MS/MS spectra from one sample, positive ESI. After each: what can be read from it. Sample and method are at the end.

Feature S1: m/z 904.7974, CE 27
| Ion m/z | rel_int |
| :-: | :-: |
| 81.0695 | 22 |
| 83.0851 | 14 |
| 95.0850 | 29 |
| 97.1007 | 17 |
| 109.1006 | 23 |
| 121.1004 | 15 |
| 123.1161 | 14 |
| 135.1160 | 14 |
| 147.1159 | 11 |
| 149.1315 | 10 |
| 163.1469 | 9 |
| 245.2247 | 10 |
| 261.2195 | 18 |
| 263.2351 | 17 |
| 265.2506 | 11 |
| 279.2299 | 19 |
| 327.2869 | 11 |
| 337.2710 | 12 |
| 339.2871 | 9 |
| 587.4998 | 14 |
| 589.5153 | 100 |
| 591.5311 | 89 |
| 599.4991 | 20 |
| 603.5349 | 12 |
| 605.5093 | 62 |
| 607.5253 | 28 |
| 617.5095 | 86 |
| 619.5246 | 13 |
Likely formula C56H102O7 ([M+NH4]+, ion C56H106NO7+). Likely class: Glycerolipids. Observed at 850 s.
Peak assignments: 81.0695: C6H9+; 83.0851: C6H11+; 95.0850: C7H11+; 97.1007: C7H13+; 109.1006: C8H13+; 121.1004: C9H13+; 123.1161: C9H15+; 135.1160: C10H15+; 147.1159: C11H15+; 149.1315: C11H17+; 163.1469: C12H19+; 245.2247: C18H29+; 261.2195: C18H29O+; 263.2351: C18H31O+; 265.2506: C18H33O+; 279.2299: C18H31O2+; 327.2869: C20H39O3+; 337.2710: C21H37O3+; 339.2871: C21H39O3+; 587.4998: C38H67O4+; 589.5153: C38H69O4+; 591.5311: C38H71O4+; 605.5093: C38H69O5+; 607.5253: C38H71O5+; 617.5095: C39H69O5+; 619.5246: C39H71O5+

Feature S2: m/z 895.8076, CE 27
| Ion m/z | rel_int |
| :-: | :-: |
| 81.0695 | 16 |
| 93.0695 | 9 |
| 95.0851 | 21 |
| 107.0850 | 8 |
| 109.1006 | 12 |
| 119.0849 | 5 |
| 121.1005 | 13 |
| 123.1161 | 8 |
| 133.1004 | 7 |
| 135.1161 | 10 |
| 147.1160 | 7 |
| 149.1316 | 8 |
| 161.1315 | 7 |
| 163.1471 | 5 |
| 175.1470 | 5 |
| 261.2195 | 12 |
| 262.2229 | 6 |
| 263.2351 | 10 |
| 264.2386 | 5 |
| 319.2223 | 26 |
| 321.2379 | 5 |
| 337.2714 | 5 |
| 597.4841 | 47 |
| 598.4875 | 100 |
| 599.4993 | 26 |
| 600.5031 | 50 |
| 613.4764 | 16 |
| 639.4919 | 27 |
Tentative composition C54H107N2O7+. This ion alone may not settle the call. The spectrum may be mixed. Observed at 850 s.
Peak assignments: 81.0695: C6H9+; 93.0695: C7H9+; 95.0851: C7H11+; 107.0850: C8H11+; 109.1006: C8H13+; 119.0849: C9H11+; 121.1005: C9H13+; 123.1161: C9H15+; 133.1004: C10H13+; 135.1161: C10H15+; 147.1160: C11H15+; 149.1316: C11H17+; 161.1315: C12H17+; 163.1471: C12H19+; 175.1470: C13H19+; 261.2195: C18H29O+; 263.2351: C18H31O+; 337.2714: C21H37O3+; 613.4764: C34H65N2O7+

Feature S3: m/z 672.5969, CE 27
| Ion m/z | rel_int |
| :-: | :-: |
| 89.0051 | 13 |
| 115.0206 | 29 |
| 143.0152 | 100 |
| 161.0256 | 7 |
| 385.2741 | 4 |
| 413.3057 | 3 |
[M+NH4]+ of C40H78O4S; a weak lead is hexadecyl 3-(3-octadecoxy-3-oxopropyl)sulfanylpropanoate, CCCCCCCCCCCCCCCCCCOC(=O)CCSCCC(=O)OCCCCCCCCCCCCCCCC or something close to it. Observed at 852 s.
Peak assignments: 89.0051: C3H5OS+; 115.0206: C5H7OS+; 143.0152: C6H7O2S+; 161.0256: C6H9O3S+
Possible structures for C40H78O4S [M+NH4]+ (probability): hexadecyl 3-(3-octadecoxy-3-oxopropyl)sulfanylpropanoate, CCCCCCCCCCCCCCCCCCOC(=O)CCSCCC(=O)OCCCCCCCCCCCCCCCC: 0.55; something else: 0.45

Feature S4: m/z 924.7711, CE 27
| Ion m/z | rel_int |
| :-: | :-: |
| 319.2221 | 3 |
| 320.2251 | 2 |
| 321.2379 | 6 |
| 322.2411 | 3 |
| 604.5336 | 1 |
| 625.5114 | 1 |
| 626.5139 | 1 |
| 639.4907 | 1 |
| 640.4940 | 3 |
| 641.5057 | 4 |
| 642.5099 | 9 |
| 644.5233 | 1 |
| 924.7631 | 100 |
The ion is C57H104NaO7+. What was isolated is the M+1 isotope of that ion. Observed at 852 s.

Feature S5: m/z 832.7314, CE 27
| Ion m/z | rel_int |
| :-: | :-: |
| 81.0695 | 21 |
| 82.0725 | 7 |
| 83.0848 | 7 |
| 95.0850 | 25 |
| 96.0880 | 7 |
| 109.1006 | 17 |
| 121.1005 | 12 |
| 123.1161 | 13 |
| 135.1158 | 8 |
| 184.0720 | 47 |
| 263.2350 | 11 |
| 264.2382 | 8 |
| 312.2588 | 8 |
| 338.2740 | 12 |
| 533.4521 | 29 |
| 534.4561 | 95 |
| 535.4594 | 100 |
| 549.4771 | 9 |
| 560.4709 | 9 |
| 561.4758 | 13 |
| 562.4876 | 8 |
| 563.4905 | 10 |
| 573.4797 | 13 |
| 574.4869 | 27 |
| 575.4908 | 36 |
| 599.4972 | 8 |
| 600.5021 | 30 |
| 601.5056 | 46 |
Small ions: 135.1158 C10H15+, 123.1161 C9H15+, 121.1005 C9H13+, 109.1006 C8H13+, 95.0850 C7H11+, 83.0848 C6H11+, 81.0695 C6H9+. Formula: undetermined. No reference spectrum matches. Observed at 852 s.

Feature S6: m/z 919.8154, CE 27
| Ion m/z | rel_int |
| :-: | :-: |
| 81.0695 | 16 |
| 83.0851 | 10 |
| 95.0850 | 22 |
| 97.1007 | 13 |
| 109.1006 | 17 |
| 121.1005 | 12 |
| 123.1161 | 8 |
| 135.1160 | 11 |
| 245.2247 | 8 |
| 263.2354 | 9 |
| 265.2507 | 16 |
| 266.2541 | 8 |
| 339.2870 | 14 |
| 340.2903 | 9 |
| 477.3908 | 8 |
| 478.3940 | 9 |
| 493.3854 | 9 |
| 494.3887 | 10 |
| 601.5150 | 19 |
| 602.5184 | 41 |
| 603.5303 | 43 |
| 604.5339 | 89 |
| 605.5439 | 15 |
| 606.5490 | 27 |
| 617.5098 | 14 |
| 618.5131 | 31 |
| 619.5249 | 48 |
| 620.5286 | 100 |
Tentative composition C57H108NO7+. What was isolated is the M+1 isotope of that ion. Observed at 853 s.

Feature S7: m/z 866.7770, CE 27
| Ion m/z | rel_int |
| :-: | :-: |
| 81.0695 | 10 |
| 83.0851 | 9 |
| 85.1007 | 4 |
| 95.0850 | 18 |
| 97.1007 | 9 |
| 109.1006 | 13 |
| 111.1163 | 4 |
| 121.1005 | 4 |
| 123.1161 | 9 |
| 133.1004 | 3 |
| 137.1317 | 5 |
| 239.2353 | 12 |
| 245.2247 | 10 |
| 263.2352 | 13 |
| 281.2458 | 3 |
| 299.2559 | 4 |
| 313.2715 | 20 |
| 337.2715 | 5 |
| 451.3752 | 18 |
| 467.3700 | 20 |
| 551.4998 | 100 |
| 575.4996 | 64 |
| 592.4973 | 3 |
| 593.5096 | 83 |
The ion is C53H104NO7+. Likely class: Glycerolipids. A better scan would help confirm this. Observed at 853 s.
Peak assignments: 81.0695: C6H9+; 83.0851: C6H11+; 85.1007: C6H13+; 95.0850: C7H11+; 97.1007: C7H13+; 109.1006: C8H13+; 121.1005: C9H13+; 123.1161: C9H15+; 137.1317: C10H17+; 239.2353: C16H31O+; 245.2247: C18H29+; 263.2352: C18H31O+; 313.2715: C19H37O3+; 337.2715: C21H37O3+; 451.3752: C28H51O4+; 467.3700: C28H51O5+; 551.4998: C35H67O4+; 593.5096: C37H69O5+

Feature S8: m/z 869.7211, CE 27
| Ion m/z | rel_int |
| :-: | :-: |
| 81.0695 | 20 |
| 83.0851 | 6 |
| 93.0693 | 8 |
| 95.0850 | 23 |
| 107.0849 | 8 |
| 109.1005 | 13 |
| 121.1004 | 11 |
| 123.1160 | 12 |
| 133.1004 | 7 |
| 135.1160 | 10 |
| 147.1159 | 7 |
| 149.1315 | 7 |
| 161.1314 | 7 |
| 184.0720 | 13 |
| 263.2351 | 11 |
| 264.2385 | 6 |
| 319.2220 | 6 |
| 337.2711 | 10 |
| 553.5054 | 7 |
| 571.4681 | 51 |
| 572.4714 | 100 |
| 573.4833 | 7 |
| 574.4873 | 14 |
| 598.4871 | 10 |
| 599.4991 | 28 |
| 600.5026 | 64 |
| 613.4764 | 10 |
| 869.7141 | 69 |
The ion is C53H98NaO7+. Likely class: Glycerolipids. This ion alone may not settle the call. The spectrum may be mixed. Observed at 854 s.
Peak assignments: 81.0695: C6H9+; 83.0851: C6H11+; 93.0693: C7H9+; 95.0850: C7H11+; 107.0849: C8H11+; 109.1005: C8H13+; 121.1004: C9H13+; 123.1160: C9H15+; 133.1004: C10H13+; 135.1160: C10H15+; 147.1159: C11H15+; 149.1315: C11H17+; 161.1314: C12H17+; 184.0720: C9H12O4+•; 263.2351: C18H31O+; 319.2220: C18H32NaO3+; 337.2711: C21H37O3+; 613.4764: C37H66NaO5+; 869.7141: precursor

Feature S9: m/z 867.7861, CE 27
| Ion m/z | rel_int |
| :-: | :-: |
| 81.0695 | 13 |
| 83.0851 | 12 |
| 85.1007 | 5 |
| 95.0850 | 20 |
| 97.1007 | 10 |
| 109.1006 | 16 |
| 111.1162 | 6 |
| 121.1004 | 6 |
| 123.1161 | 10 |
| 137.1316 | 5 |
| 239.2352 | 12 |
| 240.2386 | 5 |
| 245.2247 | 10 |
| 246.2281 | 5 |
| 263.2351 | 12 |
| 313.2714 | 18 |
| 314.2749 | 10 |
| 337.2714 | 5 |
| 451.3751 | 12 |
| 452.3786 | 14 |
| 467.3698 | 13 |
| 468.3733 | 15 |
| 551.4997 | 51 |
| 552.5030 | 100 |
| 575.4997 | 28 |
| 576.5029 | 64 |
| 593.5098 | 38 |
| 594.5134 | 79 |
The ion is C53H104NO7+. What was isolated is the M+1 isotope of that ion. Observed at 854 s.

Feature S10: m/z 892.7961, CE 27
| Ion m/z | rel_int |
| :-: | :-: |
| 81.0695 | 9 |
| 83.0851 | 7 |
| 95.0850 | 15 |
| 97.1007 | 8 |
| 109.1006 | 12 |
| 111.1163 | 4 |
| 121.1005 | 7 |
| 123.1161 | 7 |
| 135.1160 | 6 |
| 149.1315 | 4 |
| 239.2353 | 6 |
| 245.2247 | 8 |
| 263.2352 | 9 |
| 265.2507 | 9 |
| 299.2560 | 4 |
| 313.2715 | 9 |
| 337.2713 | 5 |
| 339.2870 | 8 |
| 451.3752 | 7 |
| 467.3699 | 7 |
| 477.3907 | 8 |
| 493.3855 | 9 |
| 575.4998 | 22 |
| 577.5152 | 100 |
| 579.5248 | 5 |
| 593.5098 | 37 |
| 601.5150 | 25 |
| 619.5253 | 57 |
Likely formula C55H102O7 ([M+NH4]+, ion C55H106NO7+). Likely class: Glycerolipids. A better scan would help confirm this. Observed at 854 s.
Peak assignments: 81.0695: C6H9+; 83.0851: C6H11+; 95.0850: C7H11+; 97.1007: C7H13+; 109.1006: C8H13+; 121.1005: C9H13+; 123.1161: C9H15+; 135.1160: C10H15+; 239.2353: C16H31O+; 245.2247: C18H29+; 263.2352: C18H31O+; 265.2507: C18H33O+; 299.2560: C18H35O3+; 313.2715: C19H37O3+; 337.2713: C21H37O3+; 339.2870: C21H39O3+; 451.3752: C28H51O4+; 467.3699: C28H51O5+; 477.3907: C30H53O4+; 493.3855: C30H53O5+; 575.4998: C37H67O4+; 577.5152: C37H69O4+; 593.5098: C37H69O5+; 619.5253: C39H71O5+

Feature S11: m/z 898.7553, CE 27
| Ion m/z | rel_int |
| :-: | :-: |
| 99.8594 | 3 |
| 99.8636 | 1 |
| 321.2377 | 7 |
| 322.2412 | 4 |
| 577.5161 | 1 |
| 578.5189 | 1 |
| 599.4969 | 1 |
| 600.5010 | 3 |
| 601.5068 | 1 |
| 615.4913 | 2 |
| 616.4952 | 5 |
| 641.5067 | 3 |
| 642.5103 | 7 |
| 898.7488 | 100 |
The ion is C55H102NaO7+. What was isolated is the M+1 isotope of that ion. Observed at 855 s.

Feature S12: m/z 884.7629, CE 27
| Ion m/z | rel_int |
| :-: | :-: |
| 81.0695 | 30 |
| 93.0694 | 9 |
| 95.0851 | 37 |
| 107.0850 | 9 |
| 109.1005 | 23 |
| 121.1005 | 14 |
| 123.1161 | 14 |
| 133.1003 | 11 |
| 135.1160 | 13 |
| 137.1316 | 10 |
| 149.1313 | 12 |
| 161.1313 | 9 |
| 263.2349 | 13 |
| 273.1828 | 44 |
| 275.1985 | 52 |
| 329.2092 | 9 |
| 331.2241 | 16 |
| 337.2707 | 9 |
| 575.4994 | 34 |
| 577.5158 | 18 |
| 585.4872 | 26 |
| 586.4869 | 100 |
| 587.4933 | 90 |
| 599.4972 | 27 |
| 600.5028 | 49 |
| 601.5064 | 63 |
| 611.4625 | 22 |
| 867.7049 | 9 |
The ion is C56H100NO6+. What was isolated is the M+2 isotope of that ion. Observed at 855 s.

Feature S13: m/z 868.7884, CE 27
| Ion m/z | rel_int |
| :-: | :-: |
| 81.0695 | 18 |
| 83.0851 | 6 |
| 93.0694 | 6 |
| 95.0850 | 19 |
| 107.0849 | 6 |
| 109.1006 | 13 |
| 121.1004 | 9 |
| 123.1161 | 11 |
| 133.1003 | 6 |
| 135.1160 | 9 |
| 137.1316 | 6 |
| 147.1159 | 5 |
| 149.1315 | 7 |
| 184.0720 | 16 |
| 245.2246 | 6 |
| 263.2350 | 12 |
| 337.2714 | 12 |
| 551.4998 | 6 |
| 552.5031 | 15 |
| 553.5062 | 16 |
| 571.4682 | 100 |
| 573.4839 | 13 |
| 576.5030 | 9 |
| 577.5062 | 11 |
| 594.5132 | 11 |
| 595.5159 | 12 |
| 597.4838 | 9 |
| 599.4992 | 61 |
Tentative composition C53H104NO7+. What was isolated is the M+2 isotope of that ion. The spectrum may be mixed. Observed at 856 s.

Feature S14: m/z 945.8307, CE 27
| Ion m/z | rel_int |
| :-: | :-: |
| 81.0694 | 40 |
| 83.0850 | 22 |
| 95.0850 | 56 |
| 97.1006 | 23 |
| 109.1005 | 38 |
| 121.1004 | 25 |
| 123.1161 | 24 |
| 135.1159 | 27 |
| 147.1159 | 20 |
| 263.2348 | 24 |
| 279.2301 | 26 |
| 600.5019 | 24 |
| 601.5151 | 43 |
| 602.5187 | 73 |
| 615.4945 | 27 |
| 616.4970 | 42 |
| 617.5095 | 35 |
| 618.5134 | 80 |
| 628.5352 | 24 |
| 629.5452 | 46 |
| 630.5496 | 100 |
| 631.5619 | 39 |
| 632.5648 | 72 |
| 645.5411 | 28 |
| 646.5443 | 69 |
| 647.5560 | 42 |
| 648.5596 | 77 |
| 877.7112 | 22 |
The ion is C59H110NO7+. Likely class: Glycerolipids. What was isolated is the M+1 isotope of that ion. Observed at 856 s.

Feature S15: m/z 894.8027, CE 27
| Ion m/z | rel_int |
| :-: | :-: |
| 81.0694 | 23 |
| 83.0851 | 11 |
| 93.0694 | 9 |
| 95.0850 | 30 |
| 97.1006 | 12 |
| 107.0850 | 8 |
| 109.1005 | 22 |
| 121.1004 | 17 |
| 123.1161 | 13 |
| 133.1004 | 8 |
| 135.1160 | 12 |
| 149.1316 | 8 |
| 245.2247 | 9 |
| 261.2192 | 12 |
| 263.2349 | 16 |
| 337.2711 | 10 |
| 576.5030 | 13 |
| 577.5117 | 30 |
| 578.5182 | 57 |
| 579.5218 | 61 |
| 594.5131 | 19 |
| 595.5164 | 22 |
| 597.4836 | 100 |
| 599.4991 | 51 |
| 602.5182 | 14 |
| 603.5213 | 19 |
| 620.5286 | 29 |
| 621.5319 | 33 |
The ion is C55H106NO7+. What was isolated is the M+2 isotope of that ion. Observed at 856 s.

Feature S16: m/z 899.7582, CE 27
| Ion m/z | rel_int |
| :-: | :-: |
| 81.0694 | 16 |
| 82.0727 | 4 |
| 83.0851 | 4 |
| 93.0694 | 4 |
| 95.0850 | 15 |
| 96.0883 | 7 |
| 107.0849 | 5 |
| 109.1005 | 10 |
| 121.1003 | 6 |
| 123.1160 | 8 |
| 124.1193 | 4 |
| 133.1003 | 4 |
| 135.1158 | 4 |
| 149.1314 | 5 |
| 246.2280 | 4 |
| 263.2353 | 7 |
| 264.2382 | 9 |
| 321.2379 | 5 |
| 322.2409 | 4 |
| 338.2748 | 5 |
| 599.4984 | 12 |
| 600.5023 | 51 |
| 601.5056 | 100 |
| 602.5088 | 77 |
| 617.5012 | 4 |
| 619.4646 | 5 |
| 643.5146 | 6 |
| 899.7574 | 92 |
The ion is C55H102NaO7+. What was isolated is the M+2 isotope of that ion. Observed at 857 s.

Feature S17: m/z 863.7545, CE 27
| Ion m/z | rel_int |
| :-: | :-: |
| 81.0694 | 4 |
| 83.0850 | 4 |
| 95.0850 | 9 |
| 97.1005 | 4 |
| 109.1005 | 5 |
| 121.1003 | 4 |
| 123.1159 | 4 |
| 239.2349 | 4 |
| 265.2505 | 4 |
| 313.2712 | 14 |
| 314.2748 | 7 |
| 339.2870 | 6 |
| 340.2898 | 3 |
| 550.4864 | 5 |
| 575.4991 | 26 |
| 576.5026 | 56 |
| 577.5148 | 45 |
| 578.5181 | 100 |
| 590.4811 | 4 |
The ion is C53H100NO7+. What was isolated is the M+1 isotope of that ion. Observed at 857 s.

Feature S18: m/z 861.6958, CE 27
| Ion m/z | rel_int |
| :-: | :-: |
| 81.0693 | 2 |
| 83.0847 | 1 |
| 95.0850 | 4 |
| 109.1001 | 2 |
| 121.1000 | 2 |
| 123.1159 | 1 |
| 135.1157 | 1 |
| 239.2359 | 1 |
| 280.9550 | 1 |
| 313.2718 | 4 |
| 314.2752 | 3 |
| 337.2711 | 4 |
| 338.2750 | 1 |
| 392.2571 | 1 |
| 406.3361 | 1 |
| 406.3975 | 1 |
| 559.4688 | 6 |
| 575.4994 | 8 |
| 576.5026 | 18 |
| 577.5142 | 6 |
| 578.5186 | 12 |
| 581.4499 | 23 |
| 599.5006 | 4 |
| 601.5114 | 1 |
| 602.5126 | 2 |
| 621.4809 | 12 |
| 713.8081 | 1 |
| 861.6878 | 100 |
Tentative composition C54H94NaO6+. Observed at 857 s.
Peak assignments: 81.0693: C6H9+; 83.0847: C6H11+; 95.0850: C7H11+; 109.1001: C8H13+; 121.1000: C9H13+; 123.1159: C9H15+; 135.1157: C10H15+; 239.2359: C16H31O+; 313.2718: C19H37O3+; 337.2711: C21H37O3+; 559.4688: C36H63O4+; 581.4499: C36H62NaO4+; 599.5006: C39H67O4+; 601.5114: C37H70NaO4+; 621.4809: C39H66NaO4+; 861.6878: precursor

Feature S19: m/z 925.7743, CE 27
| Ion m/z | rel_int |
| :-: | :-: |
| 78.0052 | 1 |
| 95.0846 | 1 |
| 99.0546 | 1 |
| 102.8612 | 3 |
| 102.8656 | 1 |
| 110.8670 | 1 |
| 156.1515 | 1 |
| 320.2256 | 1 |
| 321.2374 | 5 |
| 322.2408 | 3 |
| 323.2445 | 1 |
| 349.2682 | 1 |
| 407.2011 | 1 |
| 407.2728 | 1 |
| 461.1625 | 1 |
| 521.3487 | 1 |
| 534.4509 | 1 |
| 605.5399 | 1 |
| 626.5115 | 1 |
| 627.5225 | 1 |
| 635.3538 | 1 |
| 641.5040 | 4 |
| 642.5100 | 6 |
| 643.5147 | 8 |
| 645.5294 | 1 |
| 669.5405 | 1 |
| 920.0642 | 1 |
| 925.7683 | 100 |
Tentative composition C57H104NaO7+. What was isolated is the M+2 isotope of that ion. Observed at 858 s.

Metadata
Organism: Helicoverpa armigera
MS platform: Thermo Fusion Tribrid Orbitrap
This injection: treatment: artificial diet with rCanPI-7 protease inhibitor; medium: artificial diet; time: late response (48 h); method: positive mode; material: whole larvae; chromatography: Reversed phase; ACQUITY UPLC HSS T3 (100 x 2.1mm,1.8um)
Dataset: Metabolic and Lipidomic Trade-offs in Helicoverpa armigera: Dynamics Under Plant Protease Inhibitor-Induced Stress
